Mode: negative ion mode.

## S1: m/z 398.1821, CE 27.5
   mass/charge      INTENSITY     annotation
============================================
       381.206             44
       355.227             40
       290.152             40
       289.145            159    C17H21O4-
       245.154             65
       207.066             52    C11H11O4-
       205.050             97     C11H9O4-
       194.058             30
       180.043            101     C9H8O4-•
       179.035             46      C9H7O4-
       153.056            171      C8H9O3-
       152.048             42
       151.040            111      C8H7O3-
       127.040             36
       125.025             71      C6H5O3-
       123.045             32
       109.066             38
       109.029             36
       107.051             34
        99.045             30
        85.066             32
        61.988           1000
Which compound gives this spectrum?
Ion formula probably C19H28NO8-.

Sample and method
Study organism: Syzygium hancei
Mass spectrometer: Q Exactive
Project: Reference metabolome of Syzygium hancei, several tissues, redundant spectra removed
